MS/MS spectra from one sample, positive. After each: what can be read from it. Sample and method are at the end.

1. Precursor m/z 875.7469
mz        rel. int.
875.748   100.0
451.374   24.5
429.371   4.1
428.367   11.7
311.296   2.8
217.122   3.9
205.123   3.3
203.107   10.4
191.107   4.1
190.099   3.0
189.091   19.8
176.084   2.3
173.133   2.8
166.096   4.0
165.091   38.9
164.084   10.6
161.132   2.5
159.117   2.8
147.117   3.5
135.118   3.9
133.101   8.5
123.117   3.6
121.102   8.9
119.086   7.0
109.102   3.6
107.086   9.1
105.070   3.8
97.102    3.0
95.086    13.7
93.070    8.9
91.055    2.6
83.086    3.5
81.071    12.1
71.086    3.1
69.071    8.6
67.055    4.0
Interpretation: Fragments with one fitting formula: 173.133 C13H17+, 147.117 C11H15+, 135.118 C10H15+, 123.117 C9H15+, 119.086 C9H11+, 109.102 C8H13+, 107.086 C8H11+, 105.070 C8H9+, 97.102 C7H13+, 95.086 C7H11+, 93.070 C7H9+, 83.086 C6H11+, 81.071 C6H9+, 69.071 C5H9+. Observed at 0.8 min.

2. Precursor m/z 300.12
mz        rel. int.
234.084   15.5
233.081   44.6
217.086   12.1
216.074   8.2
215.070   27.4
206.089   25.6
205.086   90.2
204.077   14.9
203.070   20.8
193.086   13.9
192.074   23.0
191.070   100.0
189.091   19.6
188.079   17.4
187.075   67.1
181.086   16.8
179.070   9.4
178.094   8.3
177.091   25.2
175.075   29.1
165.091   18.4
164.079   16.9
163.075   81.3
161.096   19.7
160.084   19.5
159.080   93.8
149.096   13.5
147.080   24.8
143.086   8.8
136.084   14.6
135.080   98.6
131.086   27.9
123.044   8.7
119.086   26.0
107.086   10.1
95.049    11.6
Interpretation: Likely calcium adduct ion: CaC8H24N2O7+. (p = 0.53). Observed at 1.0 min.

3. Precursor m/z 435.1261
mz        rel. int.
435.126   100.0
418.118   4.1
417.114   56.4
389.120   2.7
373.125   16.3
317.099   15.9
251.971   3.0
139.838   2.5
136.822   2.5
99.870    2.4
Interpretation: No annotation. Observed at 1.2 min.

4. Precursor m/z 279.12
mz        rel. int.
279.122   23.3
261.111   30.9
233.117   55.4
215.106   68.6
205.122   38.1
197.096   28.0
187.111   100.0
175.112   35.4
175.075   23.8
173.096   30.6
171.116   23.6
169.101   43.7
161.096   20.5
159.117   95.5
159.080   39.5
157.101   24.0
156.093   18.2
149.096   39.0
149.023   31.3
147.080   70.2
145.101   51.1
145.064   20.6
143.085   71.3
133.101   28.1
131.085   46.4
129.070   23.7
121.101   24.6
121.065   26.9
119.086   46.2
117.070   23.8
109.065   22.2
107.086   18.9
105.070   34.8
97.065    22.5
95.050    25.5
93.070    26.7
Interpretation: Fragments with one fitting formula: 169.101 C13H13+, 149.096 C10H13O+, 143.085 C11H11+, 129.070 C10H9+, 121.065 C8H9O+, 119.086 C9H11+, 117.070 C9H9+, 109.065 C7H9O+, 107.086 C8H11+, 105.070 C8H9+, 97.065 C6H9O+, 95.050 C6H7O+, 93.070 C7H9+. Observed at 1.2 min.

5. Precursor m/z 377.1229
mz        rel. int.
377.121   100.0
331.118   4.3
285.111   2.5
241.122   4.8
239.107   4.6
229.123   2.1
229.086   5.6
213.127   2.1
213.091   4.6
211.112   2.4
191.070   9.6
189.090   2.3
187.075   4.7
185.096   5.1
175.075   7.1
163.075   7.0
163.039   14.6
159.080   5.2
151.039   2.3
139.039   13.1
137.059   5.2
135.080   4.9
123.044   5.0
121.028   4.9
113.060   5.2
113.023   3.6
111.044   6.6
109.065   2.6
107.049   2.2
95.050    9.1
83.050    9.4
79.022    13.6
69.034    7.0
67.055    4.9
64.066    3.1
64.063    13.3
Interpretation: Fragments with one fitting formula: 139.039 C7H7O3+, 135.080 C9H11O+, 123.044 C7H7O2+, 113.060 C6H9O2+, 113.023 C5H5O3+, 111.044 C6H7O2+, 109.065 C7H9O+, 107.049 C7H7O+, 95.050 C6H7O+, 83.050 C5H7O+, 69.034 C4H5O+, 67.055 C5H7+. Observed at 1.2 min.

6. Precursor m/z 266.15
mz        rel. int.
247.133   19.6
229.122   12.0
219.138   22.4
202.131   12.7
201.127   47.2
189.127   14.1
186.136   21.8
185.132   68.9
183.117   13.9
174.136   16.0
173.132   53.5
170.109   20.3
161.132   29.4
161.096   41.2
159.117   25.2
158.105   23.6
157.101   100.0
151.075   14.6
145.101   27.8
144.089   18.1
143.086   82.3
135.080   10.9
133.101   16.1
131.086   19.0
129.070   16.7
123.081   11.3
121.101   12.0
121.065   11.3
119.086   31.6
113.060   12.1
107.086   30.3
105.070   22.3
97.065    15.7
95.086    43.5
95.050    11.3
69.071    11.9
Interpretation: Fragments with one fitting formula: 173.132 C13H17+, 161.132 C12H17+, 157.101 C12H13+, 143.086 C11H11+, 135.080 C9H11O+, 131.086 C10H11+, 129.070 C10H9+, 123.081 C8H11O+, 121.065 C8H9O+, 119.086 C9H11+, 113.060 C6H9O2+, 107.086 C8H11+, 105.070 C8H9+, 97.065 C6H9O+, 95.086 C7H11+, 95.050 C6H7O+, 69.071 C5H9+. Observed at 1.2 min.

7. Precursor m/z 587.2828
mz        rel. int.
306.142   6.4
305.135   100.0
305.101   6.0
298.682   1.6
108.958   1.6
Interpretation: Unknown. Observed at 1.2 min.

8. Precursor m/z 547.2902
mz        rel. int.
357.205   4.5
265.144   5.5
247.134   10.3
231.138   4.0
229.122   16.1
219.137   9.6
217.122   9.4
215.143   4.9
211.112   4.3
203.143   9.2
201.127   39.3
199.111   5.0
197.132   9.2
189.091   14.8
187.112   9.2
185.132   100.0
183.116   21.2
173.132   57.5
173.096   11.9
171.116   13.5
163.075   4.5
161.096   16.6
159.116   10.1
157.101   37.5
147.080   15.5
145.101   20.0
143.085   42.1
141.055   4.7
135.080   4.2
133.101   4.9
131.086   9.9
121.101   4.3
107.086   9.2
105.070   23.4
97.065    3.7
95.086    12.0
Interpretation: Fragments with one fitting formula: 173.132 C13H17+, 171.116 C13H15+, 157.101 C12H13+, 143.085 C11H11+, 131.086 C10H11+, 107.086 C8H11+, 105.070 C8H9+, 95.086 C7H11+. Observed at 1.2 min.

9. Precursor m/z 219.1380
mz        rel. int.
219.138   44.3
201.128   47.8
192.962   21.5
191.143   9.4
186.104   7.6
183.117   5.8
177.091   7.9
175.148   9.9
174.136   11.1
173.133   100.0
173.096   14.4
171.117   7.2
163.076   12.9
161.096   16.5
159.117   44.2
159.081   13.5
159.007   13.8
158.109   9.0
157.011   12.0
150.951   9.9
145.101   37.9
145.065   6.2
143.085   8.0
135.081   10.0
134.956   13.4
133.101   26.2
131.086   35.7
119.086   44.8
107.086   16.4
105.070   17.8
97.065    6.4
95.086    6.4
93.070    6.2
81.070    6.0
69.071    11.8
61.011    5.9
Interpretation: Fragments with one fitting formula: 173.133 C13H17+, 171.117 C13H15+, 143.085 C11H11+, 135.081 C9H11O+, 131.086 C10H11+, 119.086 C9H11+, 107.086 C8H11+, 105.070 C8H9+, 97.065 C6H9O+, 95.086 C7H11+, 93.070 C7H9+, 81.070 C6H9+. Observed at 1.2 min.

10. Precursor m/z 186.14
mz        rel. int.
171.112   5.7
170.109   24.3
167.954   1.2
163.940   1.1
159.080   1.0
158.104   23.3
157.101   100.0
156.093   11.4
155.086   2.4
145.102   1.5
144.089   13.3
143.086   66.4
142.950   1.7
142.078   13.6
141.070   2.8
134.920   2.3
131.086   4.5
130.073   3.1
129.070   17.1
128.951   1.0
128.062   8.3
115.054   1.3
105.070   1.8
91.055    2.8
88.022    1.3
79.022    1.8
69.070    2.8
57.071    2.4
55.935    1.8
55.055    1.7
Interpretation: Fragments with one fitting formula: 157.101 C12H13+, 143.086 C11H11+, 129.070 C10H9+. Observed at 1.2 min.

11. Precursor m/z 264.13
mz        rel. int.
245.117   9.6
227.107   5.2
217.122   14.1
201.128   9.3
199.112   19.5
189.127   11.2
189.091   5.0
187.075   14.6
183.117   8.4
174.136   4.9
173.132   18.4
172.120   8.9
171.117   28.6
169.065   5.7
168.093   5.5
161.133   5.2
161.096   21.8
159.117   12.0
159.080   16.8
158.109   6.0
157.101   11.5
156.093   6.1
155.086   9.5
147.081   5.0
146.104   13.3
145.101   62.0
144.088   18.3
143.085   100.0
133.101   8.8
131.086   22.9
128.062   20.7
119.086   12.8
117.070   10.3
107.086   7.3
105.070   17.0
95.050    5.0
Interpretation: Unassigned. Observed at 1.3 min.

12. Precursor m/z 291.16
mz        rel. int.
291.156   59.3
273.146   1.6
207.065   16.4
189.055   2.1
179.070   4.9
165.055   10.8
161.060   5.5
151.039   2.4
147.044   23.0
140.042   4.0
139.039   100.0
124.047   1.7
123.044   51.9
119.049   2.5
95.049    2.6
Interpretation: Fragments with one fitting formula: 139.039 C7H7O3+, 123.044 C7H7O2+. Observed at 1.3 min.

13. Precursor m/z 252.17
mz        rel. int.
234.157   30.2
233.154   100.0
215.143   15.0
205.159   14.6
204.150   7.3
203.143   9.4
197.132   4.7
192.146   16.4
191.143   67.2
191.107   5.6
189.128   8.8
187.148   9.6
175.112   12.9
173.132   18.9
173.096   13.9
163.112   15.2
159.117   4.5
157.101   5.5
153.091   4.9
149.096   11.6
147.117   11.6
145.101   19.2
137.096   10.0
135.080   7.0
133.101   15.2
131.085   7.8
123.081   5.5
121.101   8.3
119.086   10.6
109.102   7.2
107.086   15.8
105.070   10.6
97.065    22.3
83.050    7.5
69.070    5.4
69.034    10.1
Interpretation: Fragments with one fitting formula: 163.112 C11H15O+, 149.096 C10H13O+, 147.117 C11H15+, 137.096 C9H13O+, 135.080 C9H11O+, 131.085 C10H11+, 123.081 C8H11O+, 119.086 C9H11+, 109.102 C8H13+, 107.086 C8H11+, 105.070 C8H9+, 97.065 C6H9O+, 83.050 C5H7O+, 69.070 C5H9+, 69.034 C4H5O+. Observed at 1.3 min.

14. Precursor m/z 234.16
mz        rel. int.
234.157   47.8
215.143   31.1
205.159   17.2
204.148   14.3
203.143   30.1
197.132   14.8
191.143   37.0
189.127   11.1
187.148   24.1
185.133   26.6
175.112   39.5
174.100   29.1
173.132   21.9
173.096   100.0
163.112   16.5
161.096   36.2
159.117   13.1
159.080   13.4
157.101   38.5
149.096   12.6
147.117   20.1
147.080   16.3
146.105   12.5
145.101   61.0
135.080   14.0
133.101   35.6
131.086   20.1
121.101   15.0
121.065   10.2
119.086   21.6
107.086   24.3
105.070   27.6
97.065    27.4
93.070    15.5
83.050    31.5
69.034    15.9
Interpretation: Fragments with one fitting formula: 173.132 C13H17+, 163.112 C11H15O+, 157.101 C12H13+, 149.096 C10H13O+, 147.117 C11H15+, 135.080 C9H11O+, 131.086 C10H11+, 121.065 C8H9O+, 119.086 C9H11+, 107.086 C8H11+, 105.070 C8H9+, 97.065 C6H9O+, 93.070 C7H9+, 83.050 C5H7O+, 69.034 C4H5O+. Observed at 1.3 min.

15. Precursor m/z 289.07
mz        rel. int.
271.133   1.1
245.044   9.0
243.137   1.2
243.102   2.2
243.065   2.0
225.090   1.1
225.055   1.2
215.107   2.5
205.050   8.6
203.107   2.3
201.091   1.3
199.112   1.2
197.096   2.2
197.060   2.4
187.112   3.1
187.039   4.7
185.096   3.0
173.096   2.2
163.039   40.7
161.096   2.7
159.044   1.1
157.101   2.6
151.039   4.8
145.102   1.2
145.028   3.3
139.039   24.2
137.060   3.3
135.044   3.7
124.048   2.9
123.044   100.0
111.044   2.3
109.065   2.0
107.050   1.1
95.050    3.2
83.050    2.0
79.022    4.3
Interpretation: Fragments with one fitting formula: 139.039 C7H7O3+, 123.044 C7H7O2+. Observed at 1.3 min.

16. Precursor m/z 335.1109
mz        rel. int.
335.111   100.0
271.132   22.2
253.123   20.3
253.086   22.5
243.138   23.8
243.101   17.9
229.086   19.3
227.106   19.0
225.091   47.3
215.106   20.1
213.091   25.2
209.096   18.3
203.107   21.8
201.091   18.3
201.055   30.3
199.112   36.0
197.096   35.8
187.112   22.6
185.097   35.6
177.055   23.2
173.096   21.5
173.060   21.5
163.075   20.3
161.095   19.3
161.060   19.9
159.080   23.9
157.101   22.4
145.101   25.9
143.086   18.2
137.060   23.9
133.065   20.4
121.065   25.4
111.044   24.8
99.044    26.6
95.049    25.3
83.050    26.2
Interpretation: Fragments with one fitting formula: 157.101 C12H13+, 143.086 C11H11+, 121.065 C8H9O+, 111.044 C6H7O2+, 99.044 C5H7O2+, 95.049 C6H7O+, 83.050 C5H7O+. Observed at 1.3 min.

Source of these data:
Species: Euphorbiaceae
Mass spectrometer: Q-Exactive Plus
Preparation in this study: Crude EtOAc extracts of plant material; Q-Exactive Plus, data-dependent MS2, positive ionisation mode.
Setting: New Caledonia
Extract: ethyl acetate
Material: plant crude extract
Method: Q-Exactive Plus, ddMS2, positive mode
Title: New Caledonian Euphorbiaceae part1
Tags: euphorbiaceae, new-caledonia
Repository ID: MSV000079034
